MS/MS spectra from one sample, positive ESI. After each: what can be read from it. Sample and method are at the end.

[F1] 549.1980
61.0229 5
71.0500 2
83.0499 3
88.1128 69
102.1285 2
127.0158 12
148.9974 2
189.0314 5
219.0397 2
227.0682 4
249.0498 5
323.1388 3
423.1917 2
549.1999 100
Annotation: Best ion formula, uncertain: C22H40NaO10P2+. Another ion of the same compound would help confirm this. Retention 130 s.

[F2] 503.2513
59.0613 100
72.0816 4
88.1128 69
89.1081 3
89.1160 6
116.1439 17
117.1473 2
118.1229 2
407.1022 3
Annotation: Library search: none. No formula scored well. Small ions: 116.1439 C7H18N+, 88.1128 C5H14N+, 59.0613 C2H7N2+. Retention 135 s.

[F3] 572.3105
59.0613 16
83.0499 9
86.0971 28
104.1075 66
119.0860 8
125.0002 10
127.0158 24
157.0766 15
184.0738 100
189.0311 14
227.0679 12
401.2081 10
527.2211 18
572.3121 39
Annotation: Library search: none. No formula scored well. Small ions: 119.0860 C9H11+, 104.1075 C5H14NO+, 86.0971 C5H12N+, 59.0613 C2H7N2+. Retention 128 s.

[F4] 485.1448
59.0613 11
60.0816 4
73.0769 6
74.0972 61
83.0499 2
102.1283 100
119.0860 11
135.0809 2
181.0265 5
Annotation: Best ion formula, uncertain: C20H32NaO8P2+. Another ion of the same compound would help confirm this. Some main peaks are unassigned, so the spectrum may be mixed. Retention 131 s.

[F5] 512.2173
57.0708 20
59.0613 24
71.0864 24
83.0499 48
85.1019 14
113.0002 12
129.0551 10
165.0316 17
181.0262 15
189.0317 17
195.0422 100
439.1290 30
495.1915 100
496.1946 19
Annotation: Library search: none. Tentative formulas, best first: C28H31N3NaO5+, score 0.10. Neutral losses: NH3 to 495.1915. Small ions: 85.1019 C6H13+, 71.0864 C5H11+, 59.0613 C2H7N2+, 57.0708 C4H9+. Retention 139 s.

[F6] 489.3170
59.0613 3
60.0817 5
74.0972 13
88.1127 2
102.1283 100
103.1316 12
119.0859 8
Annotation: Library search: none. Tentative formulas, best first: C24H45N2O8+, score 0.15. Small ions: 119.0859 C9H11+, 102.1283 C6H16N+, 74.0972 C4H12N+. Retention 134 s.

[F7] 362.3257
57.0708 2 C4H9+
70.0659 9 C4H8N+
71.0863 2 C5H11+
88.0763 10 C4H10NO+
102.0919 6 C5H12NO+
132.1022 6 C6H14NO2+
146.1177 5 C7H16NO2+
212.2377 2 C14H30N+
256.2637 29 C16H34NO+
257.2671 5
300.2901 25 C18H38NO2+ loss of C2H6O2
301.2938 4
344.3173 2 C20H42NO3+ loss of H2O
362.3268 100 C20H44NO4+ precursor
Annotation: Tentatively CCCCCCCCCCCCN(CCOCCO)CCOCCO or a related isomer (C20H43NO4, [M+H]+). Confidence 0.56. Retention 131 s.
Structure candidates for C20H43NO4 [M+H]+, most likely first: 0.56 CCCCCCCCCCCCN(CCOCCO)CCOCCO | 0.44 not listed

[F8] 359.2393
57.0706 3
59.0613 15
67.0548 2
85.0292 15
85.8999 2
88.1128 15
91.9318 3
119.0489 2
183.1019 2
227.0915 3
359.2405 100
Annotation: Composition C17H36NaO6+; not identified further. Another ion of the same compound would help confirm this. Retention 137 s.

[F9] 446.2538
59.0613 5
69.0343 6 C4H5O+
88.1127 4
107.0860 13 C8H11+
119.0494 11 C8H7O+
119.0859 100 C9H11+
120.0893 7
129.0550 3
135.0808 31 C9H11O+
149.0236 20 C8H5O3+
167.0346 3
281.1387 4 C15H21O5+
415.2122 13 C24H31O6+ loss of CH5N
416.2173 3
Annotation: Likely formula C25H32O6 ([M+NH4]+, ion C25H36NO6+). Confidence 0.87. Retention 127 s.
Structure candidates for C25H32O6 [M+NH4]+, most likely first: 0.13 Cc1ccc(C2OC(C(O)CO)C3OC(c4ccc(C)c(C)c4)OC(C)C3O2)cc1C | 0.09 Cc1ccc(C2OC3COC(c4ccc(C(C)C)cc4)OC3C(C(O)CO)O2)cc1C | 0.05 Cc1ccc(C2OCC3OC(c4ccc(C(C)C)cc4)OC(C(O)CO)C3O2)cc1C | 0.73 not listed

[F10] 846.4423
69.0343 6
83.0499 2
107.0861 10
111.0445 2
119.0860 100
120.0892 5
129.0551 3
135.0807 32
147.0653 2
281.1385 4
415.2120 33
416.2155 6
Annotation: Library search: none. No formula scored well. Small ions: 119.0860 C9H11+, 107.0861 C8H11+. Retention 126 s.

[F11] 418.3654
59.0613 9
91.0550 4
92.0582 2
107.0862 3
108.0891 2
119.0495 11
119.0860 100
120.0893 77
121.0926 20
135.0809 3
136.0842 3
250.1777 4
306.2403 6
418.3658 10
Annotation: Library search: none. Tentative formulas, best first: C22H48N3O4+, score 0.26. Small ions: 119.0860 C9H11+, 59.0613 C2H7N2+. Retention 126 s.

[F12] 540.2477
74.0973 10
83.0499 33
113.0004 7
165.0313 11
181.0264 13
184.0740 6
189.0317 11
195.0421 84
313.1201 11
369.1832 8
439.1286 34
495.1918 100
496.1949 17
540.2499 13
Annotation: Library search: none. No formula scored well. Neutral losses: C2H7N to 495.1918. Small ions: 74.0973 C4H12N+. Retention 131 s.

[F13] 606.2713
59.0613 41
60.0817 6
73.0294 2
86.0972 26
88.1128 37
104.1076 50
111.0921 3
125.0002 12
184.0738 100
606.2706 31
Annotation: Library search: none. No formula scored well. Small ions: 104.1076 C5H14NO+, 88.1128 C5H14N+, 86.0972 C5H12N+, 60.0817 C3H10N+, 59.0613 C2H7N2+. Retention 134 s.

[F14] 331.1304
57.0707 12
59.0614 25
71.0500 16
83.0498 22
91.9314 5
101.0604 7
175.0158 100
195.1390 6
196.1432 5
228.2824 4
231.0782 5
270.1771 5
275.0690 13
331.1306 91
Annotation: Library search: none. Tentative formulas, best first: C17H19N2O5+, score 0.12. Neutral losses: C4H8 to 275.0690. Small ions: 59.0614 C2H7N2+, 57.0707 C4H9+. Retention 133 s.

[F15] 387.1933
57.0708 9 C4H9+
59.0613 3
71.0500 14 C4H7O+
83.0499 24 C5H7O+
101.0603 8 C5H9O2+
147.1170 3
175.0157 91
176.0194 4
227.0471 6 C12H7N2O3+
231.0785 11 C12H11N2O3+
275.0684 15 C13H11N2O5+
331.1310 100 C17H19N2O5+ loss of C4H8
332.1342 13
387.1937 41 C21H27N2O5+ precursor
Annotation: Best ion formula, uncertain: C21H27N2O5+. Confidence 0.75. Retention 139 s.

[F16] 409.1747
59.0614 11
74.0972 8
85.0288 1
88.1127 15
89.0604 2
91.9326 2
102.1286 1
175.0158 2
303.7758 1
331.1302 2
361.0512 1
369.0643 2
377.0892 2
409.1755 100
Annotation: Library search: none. No formula scored well. Neutral losses: C6H6 to 331.1302. Small ions: 102.1286 C6H16N+, 89.0604 C4H9O2+, 88.1127 C5H14N+, 85.0288 C4H5O2+, 74.0972 C4H12N+, 59.0614 C2H7N2+. Retention 134 s.

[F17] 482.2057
83.0499 25 C5H7O+
117.0104 23
147.0208 10 C5H8O3P+
165.0314 9 C5H10O4P+
175.0156 30 C6H8O4P+
181.0262 14 C5H10O5P+
275.0682 6
331.1308 54
377.0918 19
387.1934 21
409.1166 12 C16H27O8P2+ loss of C4H11N
433.1546 37 C19H31O7P2+ loss of CH7NO
465.1808 100 C20H35O8P2+ loss of NH3
466.1840 18
Annotation: Best ion formula, uncertain: C20H38NO8P2+. Confidence 0.72. Retention 130 s.

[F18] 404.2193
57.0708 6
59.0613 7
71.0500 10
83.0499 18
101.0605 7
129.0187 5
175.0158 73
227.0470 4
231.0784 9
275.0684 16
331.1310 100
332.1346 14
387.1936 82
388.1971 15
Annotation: Likely metal adduct ion. Confidence 0.57. Retention 132 s.

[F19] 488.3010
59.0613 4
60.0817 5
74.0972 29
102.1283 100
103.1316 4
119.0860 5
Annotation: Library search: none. No formula scored well. Small ions: 119.0860 C9H11+, 102.1283 C6H16N+, 74.0972 C4H12N+. Retention 132 s.

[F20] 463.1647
57.0708 21 C4H9+
59.0613 49
83.0499 76 C5H7O+
88.1128 44
147.1170 24 C11H15+
175.0153 12 C6H8O4P+
275.0081 24 C6H13O8P2+
351.0406 11 C12H17O8P2+
389.1369 38
390.1404 17
407.1024 15 C16H25O8P2+ loss of C4H8
445.1986 34
446.2028 21
463.1655 100 C20H33O8P2+ precursor
Annotation: Best ion formula, uncertain: C20H33O8P2+. A better scan would help confirm this. Confidence 0.73. Retention 138 s.
Structure candidates for C20H32O8P2 [M+H]+, most likely first: 0.10 COP1(=O)OCC2(CO1)COP(=O)(Oc1ccc(C(C)(C)C)cc1C(C)(C)C)OC2 (in silico) | 0.90 not listed

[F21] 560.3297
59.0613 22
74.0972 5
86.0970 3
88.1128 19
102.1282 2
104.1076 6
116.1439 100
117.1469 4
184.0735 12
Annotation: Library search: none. No formula scored well. Small ions: 116.1439 C7H18N+, 104.1076 C5H14NO+, 88.1128 C5H14N+, 74.0972 C4H12N+, 59.0613 C2H7N2+. Retention 137 s.

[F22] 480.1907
57.0708 11 C4H9+
59.0613 6
83.0499 26 C5H7O+
88.1127 2
147.1170 13 C11H15+
165.0312 3
177.0313 3
189.0317 3
275.0084 18 C6H13O8P2+
351.0397 19 C12H17O8P2+
407.1025 46 C16H25O8P2+ loss of C4H11N
408.1062 6
463.1652 100 C20H33O8P2+ loss of NH3
464.1688 19
Annotation: Best ion formula, uncertain: C20H36NO8P2+. Confidence 0.64. Retention 135 s.
Structure candidates for C20H32O8P2 [M+NH4]+, most likely first: 0.12 COP1(=O)OCC2(CO1)COP(=O)(Oc1ccc(C(C)(C)C)cc1C(C)(C)C)OC2 (in silico) | 0.88 not listed

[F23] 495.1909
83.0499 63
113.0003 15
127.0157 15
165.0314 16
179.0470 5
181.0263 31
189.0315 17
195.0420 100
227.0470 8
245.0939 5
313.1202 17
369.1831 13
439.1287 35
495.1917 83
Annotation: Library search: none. Tentative formulas, best first: C21H37O9P2+, score 0.27. Neutral losses: C4H8 to 439.1287. Retention 129 s.

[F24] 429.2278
59.0613 98
83.0499 23 C5H7O+
88.1128 10
102.0920 38
105.0705 7 C8H9+
119.0498 5 C8H7O+
119.0860 100 C9H11+
120.0895 5
123.1173 6 C9H15+
133.1015 55 C10H13+
175.0163 11
313.1216 17 C22H17O2+
331.1313 12
369.1838 8
Annotation: Likely formula C25H32O6 ([M+H]+, ion C25H33O6+). A better scan would help confirm this. Confidence 0.70. Retention 139 s.

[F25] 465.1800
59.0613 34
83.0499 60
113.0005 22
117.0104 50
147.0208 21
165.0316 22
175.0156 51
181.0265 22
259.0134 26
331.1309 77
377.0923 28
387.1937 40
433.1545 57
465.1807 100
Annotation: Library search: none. No formula scored well. Neutral losses: CH4O to 433.1545. Small ions: 59.0613 C2H7N2+. Retention 137 s.

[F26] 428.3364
59.0613 66
81.0707 9 C6H9+
83.0499 11 C5H7O+
88.1127 18 C5H14N+
102.0920 87 C5H12NO+
102.1283 10 C6H16N+
105.0706 8 C8H9+
119.0859 100 C9H11+
123.1171 13 C9H15+
133.1015 74 C10H13+
175.0156 18
331.1301 23
387.1940 11
428.3366 73 C22H47NNaO5+ precursor
Annotation: Tentatively CCCCCCCCCCCCN(CCOCCO)CCOCCOCCO or a related isomer (C22H47NO5, [M+Na]+). Likely class: Organonitrogen compounds. Another ion of the same compound would help confirm this. Confidence 0.57. Retention 137 s.

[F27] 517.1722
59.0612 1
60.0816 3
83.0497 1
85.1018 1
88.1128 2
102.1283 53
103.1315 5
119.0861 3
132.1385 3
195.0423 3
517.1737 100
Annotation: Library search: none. No formula scored well. Small ions: 132.1385 C7H18NO+, 119.0861 C9H11+, 102.1283 C6H16N+, 60.0816 C3H10N+. Retention 132 s.

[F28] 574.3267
59.0612 4
60.0816 5 C3H10N+
86.0971 20 C5H12N+
88.1127 3
91.9326 3
102.1281 2
104.1076 51 C5H14NO+
125.0002 11
184.0737 100
185.0767 3
556.3206 3
574.3270 33 C26H54ClNO8P+ precursor
Annotation: Best ion formula, uncertain: C26H54ClNO8P+. A better scan would help confirm this. Confidence 0.88. Retention 133 s.
Structure candidates for C26H54ClNO8P [M]+, most likely first: 0.12 CCCCCCCCC(O)C(Cl)CCCCCCCC(=O)OC(CO)CO[P+]([O-])(O)OCC[N+](C)(C)C | 0.88 not listed

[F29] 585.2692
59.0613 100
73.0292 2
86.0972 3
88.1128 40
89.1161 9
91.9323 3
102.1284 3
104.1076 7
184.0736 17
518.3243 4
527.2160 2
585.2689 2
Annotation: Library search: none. No formula scored well. Small ions: 104.1076 C5H14NO+, 88.1128 C5H14N+, 59.0613 C2H7N2+. Retention 138 s.

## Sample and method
Organism: Homo sapiens
Mass spectrometer: Q-Exactive
Preparation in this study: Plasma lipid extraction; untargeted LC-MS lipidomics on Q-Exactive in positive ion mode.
This injection: material: plasma; clinical group: early-stage lung cancer; method: positive mode LC-MS, Q-Exactive
Study: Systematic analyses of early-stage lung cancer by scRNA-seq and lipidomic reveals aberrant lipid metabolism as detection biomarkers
